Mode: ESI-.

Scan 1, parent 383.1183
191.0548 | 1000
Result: Tentative composition C14H23O12-. A better scan would help confirm this. Retention 9.4 min. CE 30.
Annotated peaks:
191.0548: C7H11O6-

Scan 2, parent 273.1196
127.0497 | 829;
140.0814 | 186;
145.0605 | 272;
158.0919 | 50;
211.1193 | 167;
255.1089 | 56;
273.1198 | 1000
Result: Candidate ion formulas, none certain: C10H17N4O5- (76% of fragment height). If right, neutral C10H18N4O5, [M-H]-. If C10H17N4O5-: fragments: 158.0919 C6H12N3O2-, 145.0605 C5H9N2O3-, 140.0814 C6H10N3O-, 127.0497 C5H7N2O2-. Retention 9.5 min. CE 30.

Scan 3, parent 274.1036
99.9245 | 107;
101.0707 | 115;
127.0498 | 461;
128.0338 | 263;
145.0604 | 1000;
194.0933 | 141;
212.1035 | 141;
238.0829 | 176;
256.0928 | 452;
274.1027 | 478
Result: Ion formula C10H16N3O6-; adduct and structure open. Class: Carboxylic acids and derivatives. A better scan would help confirm this. Retention 9.5 min. CE 30.
Annotated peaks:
101.0707: C4H9N2O-
127.0498: C5H7N2O2-
128.0338: C5H6NO3-
145.0604: C5H9N2O3-
274.1027: precursor

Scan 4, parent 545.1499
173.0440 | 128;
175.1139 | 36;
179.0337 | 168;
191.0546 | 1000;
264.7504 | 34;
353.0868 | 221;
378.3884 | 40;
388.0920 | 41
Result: Tentative composition C23H29O15-. Retention 9.6 min. CE 30.
Annotated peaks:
173.0440: C7H9O5-
179.0337: C9H7O4-
191.0546: C7H11O6-

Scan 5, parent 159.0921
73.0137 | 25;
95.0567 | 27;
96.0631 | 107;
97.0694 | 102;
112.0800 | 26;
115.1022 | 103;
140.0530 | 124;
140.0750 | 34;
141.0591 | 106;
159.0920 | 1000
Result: Mass differences fit CO2 to 115.1022. Retention 9.6 min. CE 30.

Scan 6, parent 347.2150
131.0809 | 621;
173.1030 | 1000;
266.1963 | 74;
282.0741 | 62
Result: Ion formula C12H27N8O4-; adduct and structure open. A better scan would help confirm this. Retention 9.6 min. CE 30.
Annotated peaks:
131.0809: C5H11N2O2-
173.1030: C6H13N4O2-

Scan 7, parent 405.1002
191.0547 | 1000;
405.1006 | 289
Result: Tentative composition C14H22NaO12-. Another ion of the same compound would help confirm this. Retention 9.7 min. CE 30.
Annotated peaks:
191.0547: C7H11O6-
405.1006: precursor

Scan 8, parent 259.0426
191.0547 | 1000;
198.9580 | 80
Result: Likely Quinic acid, O=C(O)C1(O)CC(O)C(O)C(O)C1 (C7H12O6, [M-H+HCOONa]-). Class: Organooxygen compounds. Another ion of the same compound would help confirm this. Retention 9.7 min. CE 30.
Annotated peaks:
191.0547: C7H11O6- quinate

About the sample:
Sample origin: Homo sapiens
MS platform: Thermo Q Exactive Plus Orbitrap
Preparation in this study: 20 uL jejunum supernatant, biphasic liquid-liquid extraction; HILIC and CSH LC-MS/MS in positive and negative modes on Q Exactive Plus; MS-DIAL processing.
Study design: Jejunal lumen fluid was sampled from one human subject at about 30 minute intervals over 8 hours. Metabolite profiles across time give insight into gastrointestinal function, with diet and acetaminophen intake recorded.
Material: jejunum lumen supernatant
Method: HILIC, negative mode
Time: time point 15
Run details: factor: Time point 15
Dataset: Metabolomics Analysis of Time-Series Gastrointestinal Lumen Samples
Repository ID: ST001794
